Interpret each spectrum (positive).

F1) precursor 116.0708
70.0653 100 C4H8N+ loss of CH2O2
116.0708 12 precursor
Interpretation: Likely formula C5H9NO2 ([M+H]+, ion C5H10NO2+). Likely class: Carboxylic acids and derivatives. A better scan would help confirm this. Confidence 0.71. Eluted at 8.2 min. Collision energy 57.
Candidates for C5H9NO2 [M+H]+, with the chance of each: Proline, O=C(O)C1CCCN1 (31%) | 2-amino-3-methylbut-3-enoic acid, C=C(C)C(N)C(=O)O (3%) | other (66%)

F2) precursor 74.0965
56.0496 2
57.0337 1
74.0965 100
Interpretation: Composition C4H12N+; not identified further. Eluted at 8.2 min. Collision energy 57.

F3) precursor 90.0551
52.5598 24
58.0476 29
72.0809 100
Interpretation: Composition C3H8NO2+; not identified further. A better scan would help confirm this. Some main peaks are unassigned, so the spectrum may be mixed. Eluted at 8.1 min. Collision energy 57.

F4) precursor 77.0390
50.0155 27 C4H2+•
51.0233 100 C4H3+ loss of C2H2
53.0389 25
77.0387 34 precursor
Interpretation: Composition C6H5+; not identified further. Possibly formed in the source. Confidence 0.91. Eluted at 8.1 min. Collision energy 57.

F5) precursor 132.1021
69.0699 4 C5H9+ loss of CH5NO2
86.0966 100 C5H12N+ loss of CH2O2
Interpretation: Tentatively Isoleucine, CCC(C)C(N)C(=O)O or a related isomer (C6H13NO2, [M+H]+). Confidence 0.53. Eluted at 8.2 min. Collision energy 57.
Candidates for C6H13NO2 [M+H]+, with the chance of each: Isoleucine, CCC(C)C(N)C(=O)O (53%) | Leucine, CC(C)CC(N)C(=O)O (9%) | Norleucine, CCCCC(N)C(=O)O (3%) | other (35%)

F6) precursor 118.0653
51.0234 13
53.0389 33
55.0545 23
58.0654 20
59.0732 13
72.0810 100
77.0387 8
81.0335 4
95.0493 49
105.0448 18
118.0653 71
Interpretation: Composition C8H8N+; not identified further. The spectrum may be mixed. Eluted at 8.1 min. Collision energy 57.

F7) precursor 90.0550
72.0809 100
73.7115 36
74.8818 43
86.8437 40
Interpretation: Composition C3H8NO2+; not identified further. A better scan would help confirm this. Some main peaks are unassigned, so the spectrum may be mixed. Eluted at 8.2 min. Collision energy 57.

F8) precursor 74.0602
56.0498 100 C3H6N+ loss of H2O
57.0338 47 C3H5O+ loss of NH3
74.0602 67 precursor
Interpretation: Likely formula C3H7NO ([M+H]+, ion C3H8NO+). Confidence 0.89. Eluted at 8.2 min. Collision energy 57.
Candidates for C3H7NO [M+H]+, with the chance of each: Aminoacetone, CC(=O)CN (19%) | Propanamide, CCC(N)=O (9%) | 2-aminoprop-2-en-1-ol, C=C(N)CO (3%) | other (69%)

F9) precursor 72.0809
53.0388 6
55.0545 100 C4H7+ loss of NH3
56.0498 8 C3H6N+ loss of CH4
57.0576 40
72.0809 88 precursor
Interpretation: Likely formula C4H9N ([M+H]+, ion C4H10N+). Confidence 0.92. Eluted at 8.2 min. Collision energy 57.
Candidates, with the chance of each: Pyrrolidine, C1CCNC1 as [M+H]+ (42%) | 1-amino-2-methylpropan-2-ol, CC(C)(O)CN as [M+H-H2O]+ (5%) | other (53%)

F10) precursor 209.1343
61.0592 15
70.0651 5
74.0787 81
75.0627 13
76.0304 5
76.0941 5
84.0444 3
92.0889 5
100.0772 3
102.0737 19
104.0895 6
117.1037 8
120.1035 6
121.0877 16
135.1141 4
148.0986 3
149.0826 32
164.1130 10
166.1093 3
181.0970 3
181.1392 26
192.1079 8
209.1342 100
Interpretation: Neutral losses: CO to 181.1392, CH3NO to 164.1130. Formula: undetermined. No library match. Eluted at 8.2 min. Collision energy 57.

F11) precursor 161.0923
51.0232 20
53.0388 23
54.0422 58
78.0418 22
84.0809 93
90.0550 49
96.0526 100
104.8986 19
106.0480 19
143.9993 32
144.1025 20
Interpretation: Fragments with one fitting formula: 90.0550 C3H8NO2+, 84.0809 C5H10N+, 53.0388 C4H5+, 51.0232 C4H3+. Possible markers: 84.0809 (lysine or pipecolate immonium). Formula: undetermined. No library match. Eluted at 8.3 min. Collision energy 57.

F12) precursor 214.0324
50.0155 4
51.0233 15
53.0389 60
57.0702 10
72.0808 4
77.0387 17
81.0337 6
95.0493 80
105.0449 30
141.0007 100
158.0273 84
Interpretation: Formula: undetermined. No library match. The spectrum may be mixed. Eluted at 8.1 min. Collision energy 57.

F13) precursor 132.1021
69.0701 6 C5H9+ loss of CH5NO2
86.0966 100 C5H12N+ loss of CH2O2
90.9031 3
Interpretation: Likely formula C6H13NO2 ([M+H]+, ion C6H14NO2+). Confidence 0.81. Eluted at 8.1 min. Collision energy 57.
Candidates for C6H13NO2 [M+H]+, with the chance of each: Leucine, CC(C)CC(N)C(=O)O (32%) | Isoleucine, CCC(C)C(N)C(=O)O (8%) | other (60%)

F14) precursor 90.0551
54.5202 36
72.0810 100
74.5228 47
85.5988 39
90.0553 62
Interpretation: Composition C3H8NO2+; not identified further. A better scan would help confirm this. Some main peaks are unassigned, so the spectrum may be mixed. Eluted at 8.1 min. Collision energy 57.

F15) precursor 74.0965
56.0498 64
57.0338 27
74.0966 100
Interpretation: Composition C4H12N+; not identified further. The spectrum may be mixed. Eluted at 8.2 min. Collision energy 57.

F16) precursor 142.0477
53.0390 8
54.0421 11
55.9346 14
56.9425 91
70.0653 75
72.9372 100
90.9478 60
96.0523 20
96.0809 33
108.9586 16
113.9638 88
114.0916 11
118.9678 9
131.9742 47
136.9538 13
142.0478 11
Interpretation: Best ion formula, uncertain: C4H9NNaO3+. Some main peaks are unassigned, so the spectrum may be mixed. Eluted at 8.2 min. Collision energy 57.

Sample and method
Organism listed for the study: Eggerthella lenta
MS platform: Thermo Q Exactive HF hybrid Orbitrap
This injection: chromatography: HILIC; ACQUITY UPLC BEH Amide (150 x 2.1mm,1.7um); time point: TP3; sample: HR_2243_TP3i_2; material: Bacterial culture supernatant; time: 44; arg group: HR
Project: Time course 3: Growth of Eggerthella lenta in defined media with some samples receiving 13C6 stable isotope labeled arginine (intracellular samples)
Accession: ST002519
